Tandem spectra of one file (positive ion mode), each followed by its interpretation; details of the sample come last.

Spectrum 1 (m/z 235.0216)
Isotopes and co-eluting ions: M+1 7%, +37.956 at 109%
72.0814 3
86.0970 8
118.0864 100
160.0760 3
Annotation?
No annotation. It comes off at 1.3 min. CE 40.

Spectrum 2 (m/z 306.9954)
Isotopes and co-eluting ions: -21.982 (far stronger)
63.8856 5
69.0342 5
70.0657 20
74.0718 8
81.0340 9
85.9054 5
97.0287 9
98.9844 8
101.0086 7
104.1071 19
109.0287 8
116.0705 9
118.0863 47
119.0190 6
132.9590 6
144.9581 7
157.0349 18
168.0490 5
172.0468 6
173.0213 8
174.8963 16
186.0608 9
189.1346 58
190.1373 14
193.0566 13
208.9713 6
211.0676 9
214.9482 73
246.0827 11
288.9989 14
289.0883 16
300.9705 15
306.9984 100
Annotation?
Small ions: 104.1071 C5H14NO+, 97.0287 C5H5O2+, 81.0340 C5H5O+, 74.0718 C2H8N3+, 70.0657 C4H8N+, 69.0342 C4H5O+. Often a marker: 104.1071 (choline), 70.0657 (proline immonium); isomers are possible. It comes off at 1.3 min. CE 40.

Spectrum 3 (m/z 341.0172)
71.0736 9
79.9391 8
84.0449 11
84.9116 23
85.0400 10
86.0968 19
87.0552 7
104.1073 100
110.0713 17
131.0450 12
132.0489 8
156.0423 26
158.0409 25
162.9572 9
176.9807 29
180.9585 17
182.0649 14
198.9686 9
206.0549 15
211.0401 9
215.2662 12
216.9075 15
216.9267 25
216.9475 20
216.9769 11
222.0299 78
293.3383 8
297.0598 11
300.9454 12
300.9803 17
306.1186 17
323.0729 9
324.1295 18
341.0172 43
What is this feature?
Small ions: 110.0713 C5H8N3+, 104.1073 C5H14NO+, 87.0552 C3H7N2O+, 86.0968 C5H12N+, 85.0400 C3H5N2O+, 84.0449 C4H6NO+. Often a marker: 110.0713 (histidine immonium), 104.1073 (choline), 86.0968 (leucine or isoleucine immonium); isomers are possible. It comes off at 1.3 min. CE 40.

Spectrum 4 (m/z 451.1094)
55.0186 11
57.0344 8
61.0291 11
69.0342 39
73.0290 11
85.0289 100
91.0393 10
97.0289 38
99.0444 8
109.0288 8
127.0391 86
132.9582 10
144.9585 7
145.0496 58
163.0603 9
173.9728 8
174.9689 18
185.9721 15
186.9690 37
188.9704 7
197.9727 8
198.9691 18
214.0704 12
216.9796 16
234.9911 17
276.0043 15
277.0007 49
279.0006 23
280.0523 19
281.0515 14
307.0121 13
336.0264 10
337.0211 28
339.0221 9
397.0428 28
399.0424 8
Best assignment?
Small ions: 127.0391 C6H7O3+, 109.0288 C6H5O2+, 99.0444 C5H7O2+, 97.0289 C5H5O2+, 91.0393 C3H7O3+, 85.0289 C4H5O2+, 73.0290 C3H5O2+, 69.0342 C4H5O+, 61.0291 C2H5O2+. It comes off at 1.5 min. CE 40.

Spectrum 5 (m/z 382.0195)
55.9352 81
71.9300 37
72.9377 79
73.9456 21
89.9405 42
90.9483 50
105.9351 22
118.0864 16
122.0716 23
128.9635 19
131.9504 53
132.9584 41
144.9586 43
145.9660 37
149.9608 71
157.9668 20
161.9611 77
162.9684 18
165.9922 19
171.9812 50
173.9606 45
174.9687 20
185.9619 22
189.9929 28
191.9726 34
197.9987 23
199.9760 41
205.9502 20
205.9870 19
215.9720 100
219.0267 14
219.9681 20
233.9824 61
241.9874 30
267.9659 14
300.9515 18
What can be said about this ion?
Likely inorganic or metal-containing ion. The spectrum may be mixed. It comes off at 1.5 min. CE 40.

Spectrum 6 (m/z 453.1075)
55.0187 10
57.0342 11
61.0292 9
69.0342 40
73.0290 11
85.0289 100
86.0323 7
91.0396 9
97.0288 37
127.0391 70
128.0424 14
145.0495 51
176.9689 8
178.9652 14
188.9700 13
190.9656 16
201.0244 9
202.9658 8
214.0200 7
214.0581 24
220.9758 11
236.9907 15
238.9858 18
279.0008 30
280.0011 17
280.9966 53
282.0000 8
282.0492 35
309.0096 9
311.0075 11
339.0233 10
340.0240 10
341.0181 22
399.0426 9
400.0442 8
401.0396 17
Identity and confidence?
Small ions: 127.0391 C6H7O3+, 97.0288 C5H5O2+, 91.0396 C3H7O3+, 85.0289 C4H5O2+, 73.0290 C3H5O2+, 69.0342 C4H5O+, 61.0292 C2H5O2+, 57.0342 C3H5O+. Candidate ion formulas, none certain: C18H21N4O8S+, score 0.29. The spectrum may be mixed. It comes off at 1.6 min. CE 40.

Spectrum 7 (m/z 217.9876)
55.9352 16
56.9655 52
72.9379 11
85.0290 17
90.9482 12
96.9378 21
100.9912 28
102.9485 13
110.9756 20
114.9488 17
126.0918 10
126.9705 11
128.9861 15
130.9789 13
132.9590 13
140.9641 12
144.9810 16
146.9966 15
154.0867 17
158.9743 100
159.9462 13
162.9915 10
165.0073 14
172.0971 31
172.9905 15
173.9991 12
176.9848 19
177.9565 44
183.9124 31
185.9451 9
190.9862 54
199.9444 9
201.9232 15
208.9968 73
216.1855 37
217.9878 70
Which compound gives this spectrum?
Likely inorganic or metal-containing ion. The spectrum may be mixed. It comes off at 1.7 min. CE 40.

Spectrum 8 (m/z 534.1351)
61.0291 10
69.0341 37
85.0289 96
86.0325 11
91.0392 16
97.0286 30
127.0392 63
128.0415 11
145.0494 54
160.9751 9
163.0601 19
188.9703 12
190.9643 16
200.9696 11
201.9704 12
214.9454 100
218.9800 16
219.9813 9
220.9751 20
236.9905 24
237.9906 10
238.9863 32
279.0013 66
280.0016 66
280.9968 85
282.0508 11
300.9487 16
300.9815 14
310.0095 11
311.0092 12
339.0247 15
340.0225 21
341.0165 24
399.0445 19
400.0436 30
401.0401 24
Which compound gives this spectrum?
Small ions: 127.0392 C6H7O3+, 97.0286 C5H5O2+, 91.0392 C3H7O3+, 85.0289 C4H5O2+, 69.0341 C4H5O+, 61.0291 C2H5O2+. The spectrum may be mixed. It comes off at 1.7 min. CE 40.

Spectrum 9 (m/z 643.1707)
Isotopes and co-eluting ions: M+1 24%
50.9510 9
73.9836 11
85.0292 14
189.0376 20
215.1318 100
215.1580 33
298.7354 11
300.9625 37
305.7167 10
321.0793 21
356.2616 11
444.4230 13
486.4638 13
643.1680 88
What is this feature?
Ion formula probably C22H36NaO20+. This scan alone may not settle the call. Some main peaks are unassigned, so the spectrum may be mixed. It comes off at 1.7 min. CE 40.

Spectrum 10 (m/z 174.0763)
55.0550 4
55.9351 7
56.9655 3
60.0563 4
70.0657 11 C4H8N+ (C3H4O4 lost)
71.9299 3
72.9378 7
82.0657 24 C5H8N+ (C2H4O4 lost)
84.0448 4
84.9602 12
86.0607 4
90.9481 7
100.0760 3
110.0602 4
111.0443 6 C6H7O2+ (CH5NO2 lost)
114.0552 16 C5H8NO2+ (C2H4O2 lost)
116.0707 4 C5H10NO2+ (C2H2O2 lost)
116.9658 3
118.0652 3
128.0707 100 C6H10NO2+ (CH2O2 lost)
128.1068 9
129.1022 8
130.9817 3
131.9510 5
131.9825 3
132.0806 5
132.9585 11
144.9585 10
146.0604 4
151.9766 5
156.0656 11 C7H10NO3+ (H2O lost)
160.0140 11
160.9522 3
161.0102 5
162.9695 4
174.0767 24 C7H12NO4+ (precursor)
Best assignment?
Ion C7H12NO4+, likely [M+H]+ of C7H11NO4; structure open. Likely class: Carboxylic acids and derivatives. The spectrum may be mixed. It comes off at 1.8 min. CE 40.

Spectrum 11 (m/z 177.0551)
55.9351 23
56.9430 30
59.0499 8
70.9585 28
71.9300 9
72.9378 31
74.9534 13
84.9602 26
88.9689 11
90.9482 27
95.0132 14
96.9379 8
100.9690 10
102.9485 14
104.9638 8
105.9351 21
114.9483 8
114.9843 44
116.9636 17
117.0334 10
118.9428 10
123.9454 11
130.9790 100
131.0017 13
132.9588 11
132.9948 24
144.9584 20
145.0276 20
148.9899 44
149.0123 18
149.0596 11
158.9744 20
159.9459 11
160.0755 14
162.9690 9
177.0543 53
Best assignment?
Small ions: 117.0334 C8H5O+, 95.0132 C5H3O2+. The spectrum may be mixed. It comes off at 1.8 min. CE 40.

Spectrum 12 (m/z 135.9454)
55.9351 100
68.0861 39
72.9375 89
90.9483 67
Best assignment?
Likely inorganic or metal-containing ion. The spectrum may be mixed. It comes off at 1.8 min. CE 40.

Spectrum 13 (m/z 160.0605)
55.0550 4 C4H7+ (C2H3NO4 lost)
58.0659 38 C3H8N+ (C3H2O4 lost)
59.0499 10 C3H7O+ (C3H3NO3 lost)
59.0737 35
60.0815 100 C3H10N+ (C3O4 lost)
73.0654 3
84.9602 5
96.0811 4
101.0600 3
114.0553 4
114.0914 3
118.0655 3
160.0608 3 C6H10NO4+ (precursor)
Which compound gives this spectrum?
Ion formula probably C6H10NO4+. The spectrum may be mixed. It comes off at 1.9 min. CE 40.

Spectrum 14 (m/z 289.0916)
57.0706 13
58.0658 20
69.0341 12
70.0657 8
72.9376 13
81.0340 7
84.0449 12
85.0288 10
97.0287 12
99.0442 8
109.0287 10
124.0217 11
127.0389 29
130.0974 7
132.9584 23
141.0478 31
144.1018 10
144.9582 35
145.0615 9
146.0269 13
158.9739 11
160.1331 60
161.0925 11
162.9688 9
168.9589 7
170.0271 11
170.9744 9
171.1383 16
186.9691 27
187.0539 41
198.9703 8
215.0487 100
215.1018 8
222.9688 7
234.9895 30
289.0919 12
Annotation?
Ion formula probably C12H17O8+. This scan alone may not settle the call. Some main peaks are unassigned, so the spectrum may be mixed. The spectrum may be mixed. It comes off at 1.9 min. CE 40.

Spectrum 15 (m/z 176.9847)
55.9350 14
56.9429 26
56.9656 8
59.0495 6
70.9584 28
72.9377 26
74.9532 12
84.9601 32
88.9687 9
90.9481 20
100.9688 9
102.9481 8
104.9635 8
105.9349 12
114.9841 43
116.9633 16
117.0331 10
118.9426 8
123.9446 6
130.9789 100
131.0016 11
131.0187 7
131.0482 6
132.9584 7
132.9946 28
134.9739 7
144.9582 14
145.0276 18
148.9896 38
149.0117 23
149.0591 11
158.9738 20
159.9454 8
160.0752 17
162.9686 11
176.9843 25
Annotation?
Likely inorganic or metal-containing ion. The spectrum may be mixed. It comes off at 2.0 min. CE 40.

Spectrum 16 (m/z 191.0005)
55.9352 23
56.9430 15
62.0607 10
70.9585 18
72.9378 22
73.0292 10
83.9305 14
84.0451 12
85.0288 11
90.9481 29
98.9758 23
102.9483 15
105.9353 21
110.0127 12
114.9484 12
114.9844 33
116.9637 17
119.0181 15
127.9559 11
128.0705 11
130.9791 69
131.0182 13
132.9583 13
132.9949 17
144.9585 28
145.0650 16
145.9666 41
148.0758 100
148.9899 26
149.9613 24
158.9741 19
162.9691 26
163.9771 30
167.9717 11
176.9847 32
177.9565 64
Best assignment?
Likely inorganic or metal-containing ion. The spectrum may be mixed. It comes off at 2.0 min. CE 40.

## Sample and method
Source: Triticum aestivum
Acquired on: Thermo Q Exactive HF-X Orbitrap
This injection: extract: 80% methanol; material: grain; method: positive polarity, C18; strain: Zhoumai 22; chromatography: Reversed phase; Thermo Hypersil GOLD C18 (100 x 2.1mm, 1.9um); sample source: wheat grains
Title: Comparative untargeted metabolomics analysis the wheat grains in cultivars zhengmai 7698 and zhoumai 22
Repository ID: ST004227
